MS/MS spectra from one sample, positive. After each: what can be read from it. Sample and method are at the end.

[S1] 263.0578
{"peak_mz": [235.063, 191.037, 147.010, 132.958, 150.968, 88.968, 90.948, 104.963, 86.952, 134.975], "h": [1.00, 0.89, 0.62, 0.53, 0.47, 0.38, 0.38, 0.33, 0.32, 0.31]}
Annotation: Likely iron adduct ion: FeC9H19O5+. Retention 2.7 min.

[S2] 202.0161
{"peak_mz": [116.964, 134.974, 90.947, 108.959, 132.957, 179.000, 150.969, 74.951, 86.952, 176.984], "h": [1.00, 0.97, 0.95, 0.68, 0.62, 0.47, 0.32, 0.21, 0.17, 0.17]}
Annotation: Likely inorganic or metal-containing ion. Retention 2.6 min.

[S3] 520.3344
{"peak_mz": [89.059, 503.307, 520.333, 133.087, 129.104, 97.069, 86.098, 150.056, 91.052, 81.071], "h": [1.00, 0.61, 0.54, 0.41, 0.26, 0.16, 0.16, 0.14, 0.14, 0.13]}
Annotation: [M+NH4]+ of C22H46O12, probably undecaethylene glycol, OCCOCCOCCOCCOCCOCCOCCOCCOCCOCCOCCO. Retention 2.5 min.
Possible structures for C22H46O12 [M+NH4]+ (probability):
  undecaethylene glycol, OCCOCCOCCOCCOCCOCCOCCOCCOCCOCCOCCO, p=0.83
  none of these, p=0.17
Peak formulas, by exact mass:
  81.071: C6H9+
  89.059: C4H9O2+ (*CCOCCO)
  91.052: C7H7+
  133.087: C6H13O3+ (*CCOCCOCCO)
  150.056: C8H8NO2+
  503.307: C22H47O12+ (NH3 lost)
  520.333: C22H50NO12+ (precursor)

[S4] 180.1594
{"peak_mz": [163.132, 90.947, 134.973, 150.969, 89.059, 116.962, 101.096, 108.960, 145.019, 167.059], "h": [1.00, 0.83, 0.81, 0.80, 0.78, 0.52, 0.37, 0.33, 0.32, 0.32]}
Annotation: Ion formula probably C8H22NO3+. Some main peaks are unassigned, so the spectrum may be mixed. Retention 2.6 min.

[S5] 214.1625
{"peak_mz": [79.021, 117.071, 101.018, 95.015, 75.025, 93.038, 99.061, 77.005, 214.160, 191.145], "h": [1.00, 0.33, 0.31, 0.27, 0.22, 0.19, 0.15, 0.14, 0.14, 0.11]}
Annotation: Not annotated. Retention 2.8 min.

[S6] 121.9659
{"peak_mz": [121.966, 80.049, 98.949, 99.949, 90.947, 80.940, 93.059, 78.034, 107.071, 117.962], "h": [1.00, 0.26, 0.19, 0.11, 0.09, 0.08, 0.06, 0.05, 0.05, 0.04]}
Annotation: Likely inorganic or metal-containing ion. A better scan would help confirm this. Retention 2.4 min.

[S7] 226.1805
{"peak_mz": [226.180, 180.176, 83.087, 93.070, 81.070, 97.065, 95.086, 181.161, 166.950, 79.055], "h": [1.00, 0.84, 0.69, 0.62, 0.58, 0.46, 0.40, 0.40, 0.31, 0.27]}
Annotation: Ion formula C13H24NO2+; adduct and structure open. Retention 2.8 min.

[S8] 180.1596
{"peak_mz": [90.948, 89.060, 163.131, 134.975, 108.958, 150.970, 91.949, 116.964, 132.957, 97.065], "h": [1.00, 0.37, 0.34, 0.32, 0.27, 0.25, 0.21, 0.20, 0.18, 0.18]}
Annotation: Not annotated. Retention 2.8 min.

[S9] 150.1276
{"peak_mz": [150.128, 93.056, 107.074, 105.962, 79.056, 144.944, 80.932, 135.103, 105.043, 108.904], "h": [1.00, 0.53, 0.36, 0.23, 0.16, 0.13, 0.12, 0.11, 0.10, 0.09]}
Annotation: Ion formula C10H16N+; adduct and structure open. Retention 2.5 min.

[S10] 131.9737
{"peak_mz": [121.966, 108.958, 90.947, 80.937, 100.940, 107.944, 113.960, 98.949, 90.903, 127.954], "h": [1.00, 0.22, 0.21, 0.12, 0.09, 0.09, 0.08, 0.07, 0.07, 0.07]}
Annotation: Likely iron adduct ion: FeC2H6NO2+. Retention 2.8 min.

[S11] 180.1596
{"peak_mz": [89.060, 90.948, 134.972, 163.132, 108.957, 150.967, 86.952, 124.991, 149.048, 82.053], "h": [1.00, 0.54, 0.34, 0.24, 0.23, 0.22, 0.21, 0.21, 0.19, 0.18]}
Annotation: Ion formula probably C8H22NO3+. Some main peaks are unassigned, so the spectrum may be mixed. Retention 2.7 min.

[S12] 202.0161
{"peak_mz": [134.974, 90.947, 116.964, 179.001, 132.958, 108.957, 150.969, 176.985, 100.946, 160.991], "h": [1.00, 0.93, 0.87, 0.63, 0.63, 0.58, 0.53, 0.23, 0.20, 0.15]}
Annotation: Likely inorganic or metal-containing ion. Retention 2.7 min.

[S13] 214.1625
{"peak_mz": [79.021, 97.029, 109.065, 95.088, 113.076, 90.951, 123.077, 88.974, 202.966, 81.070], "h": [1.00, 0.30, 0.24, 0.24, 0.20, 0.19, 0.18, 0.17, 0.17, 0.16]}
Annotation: Not annotated. Retention 2.5 min.

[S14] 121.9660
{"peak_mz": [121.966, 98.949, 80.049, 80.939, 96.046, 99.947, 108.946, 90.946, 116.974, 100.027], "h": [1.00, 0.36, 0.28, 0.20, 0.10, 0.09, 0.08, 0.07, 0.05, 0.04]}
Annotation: Likely inorganic or metal-containing ion. A better scan would help confirm this. Retention 2.7 min.

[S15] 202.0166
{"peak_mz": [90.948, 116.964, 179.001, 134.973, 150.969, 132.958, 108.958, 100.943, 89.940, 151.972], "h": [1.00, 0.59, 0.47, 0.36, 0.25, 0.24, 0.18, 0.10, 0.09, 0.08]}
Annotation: Likely inorganic or metal-containing ion. Retention 2.7 min.

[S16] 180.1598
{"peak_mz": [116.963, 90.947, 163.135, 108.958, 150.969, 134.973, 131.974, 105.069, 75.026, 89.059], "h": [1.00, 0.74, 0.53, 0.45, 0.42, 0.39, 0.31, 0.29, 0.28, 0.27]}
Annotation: Not annotated. Retention 2.9 min.

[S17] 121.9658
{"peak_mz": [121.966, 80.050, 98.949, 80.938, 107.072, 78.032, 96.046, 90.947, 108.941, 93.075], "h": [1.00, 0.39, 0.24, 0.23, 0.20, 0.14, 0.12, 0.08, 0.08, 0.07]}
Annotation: Likely inorganic or metal-containing ion. A better scan would help confirm this. Retention 2.3 min.

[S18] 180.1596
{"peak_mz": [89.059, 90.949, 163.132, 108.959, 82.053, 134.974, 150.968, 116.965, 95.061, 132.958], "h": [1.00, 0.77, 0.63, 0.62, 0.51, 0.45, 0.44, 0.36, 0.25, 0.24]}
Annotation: Ion formula probably C8H22NO3+. Some main peaks are unassigned, so the spectrum may be mixed. Retention 2.7 min.

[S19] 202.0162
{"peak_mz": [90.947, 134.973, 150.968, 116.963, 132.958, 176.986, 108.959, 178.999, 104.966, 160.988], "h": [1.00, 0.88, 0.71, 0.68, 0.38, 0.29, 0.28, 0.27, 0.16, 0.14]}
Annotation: Likely inorganic or metal-containing ion. Retention 2.7 min.

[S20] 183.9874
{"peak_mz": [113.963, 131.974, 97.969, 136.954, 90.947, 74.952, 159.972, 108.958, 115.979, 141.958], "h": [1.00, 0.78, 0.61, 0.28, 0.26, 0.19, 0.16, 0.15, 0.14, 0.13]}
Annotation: Likely inorganic or metal-containing ion. Retention 2.3 min.

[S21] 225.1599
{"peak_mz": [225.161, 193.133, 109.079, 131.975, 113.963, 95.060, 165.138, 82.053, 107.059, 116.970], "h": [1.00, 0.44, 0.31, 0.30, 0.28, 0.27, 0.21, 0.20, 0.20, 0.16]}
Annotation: Ion formula probably C12H21N2O2+. Retention 2.5 min.

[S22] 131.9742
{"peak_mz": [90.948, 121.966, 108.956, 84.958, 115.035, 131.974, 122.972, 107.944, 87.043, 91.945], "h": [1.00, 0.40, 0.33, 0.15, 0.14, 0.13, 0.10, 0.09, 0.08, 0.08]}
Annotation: Likely inorganic or metal-containing ion. A better scan would help confirm this. Retention 2.3 min.

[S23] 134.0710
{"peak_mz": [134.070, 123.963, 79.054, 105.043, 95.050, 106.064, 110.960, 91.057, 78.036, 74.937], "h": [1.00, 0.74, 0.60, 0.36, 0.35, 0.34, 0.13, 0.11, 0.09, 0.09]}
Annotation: Ion formula C7H8N3+; adduct and structure open. A better scan would help confirm this. Retention 2.8 min.

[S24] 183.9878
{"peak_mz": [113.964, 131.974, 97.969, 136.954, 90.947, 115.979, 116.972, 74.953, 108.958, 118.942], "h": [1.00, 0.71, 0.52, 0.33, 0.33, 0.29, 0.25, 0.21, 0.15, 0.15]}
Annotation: Likely inorganic or metal-containing ion. Retention 2.4 min.

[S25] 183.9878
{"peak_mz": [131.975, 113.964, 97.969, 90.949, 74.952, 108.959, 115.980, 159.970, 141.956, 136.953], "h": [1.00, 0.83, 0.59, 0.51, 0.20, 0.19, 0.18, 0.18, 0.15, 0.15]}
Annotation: Likely inorganic or metal-containing ion. Retention 2.3 min.

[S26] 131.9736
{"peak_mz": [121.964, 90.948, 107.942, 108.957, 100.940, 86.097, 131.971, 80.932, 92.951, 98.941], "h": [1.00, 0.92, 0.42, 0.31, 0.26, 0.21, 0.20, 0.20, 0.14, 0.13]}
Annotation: Likely iron adduct ion: FeC2H6NO2+. A better scan would help confirm this. Retention 2.8 min.

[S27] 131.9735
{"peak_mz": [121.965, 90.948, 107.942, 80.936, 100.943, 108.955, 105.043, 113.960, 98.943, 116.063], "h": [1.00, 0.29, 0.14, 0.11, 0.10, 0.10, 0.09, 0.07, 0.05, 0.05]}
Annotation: Likely iron adduct ion: FeC2H6NO2+. Retention 2.8 min.

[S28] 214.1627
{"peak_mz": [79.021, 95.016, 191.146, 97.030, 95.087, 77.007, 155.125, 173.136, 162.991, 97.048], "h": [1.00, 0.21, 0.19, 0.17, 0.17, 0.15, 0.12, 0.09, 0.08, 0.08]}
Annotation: No confident match or formula. Retention 2.8 min.

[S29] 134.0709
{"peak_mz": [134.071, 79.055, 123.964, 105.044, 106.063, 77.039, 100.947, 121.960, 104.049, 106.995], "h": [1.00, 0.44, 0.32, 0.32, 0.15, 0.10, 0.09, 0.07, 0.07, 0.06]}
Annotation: Ion C7H8N3+, likely [M+H]+ of C7H7N3; structure open. Retention 2.8 min.

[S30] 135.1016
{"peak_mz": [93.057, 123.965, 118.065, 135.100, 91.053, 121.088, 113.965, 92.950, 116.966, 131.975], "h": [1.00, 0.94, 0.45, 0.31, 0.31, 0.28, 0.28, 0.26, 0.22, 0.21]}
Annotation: Ion formula probably C6H15O3+. Some main peaks are unassigned, so the spectrum may be mixed. Retention 2.4 min.

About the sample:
MS platform: maXis
Preparation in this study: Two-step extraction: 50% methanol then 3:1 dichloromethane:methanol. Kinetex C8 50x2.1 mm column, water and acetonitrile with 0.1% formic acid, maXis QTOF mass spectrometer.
Sample metadata: run type: pooled QC
Data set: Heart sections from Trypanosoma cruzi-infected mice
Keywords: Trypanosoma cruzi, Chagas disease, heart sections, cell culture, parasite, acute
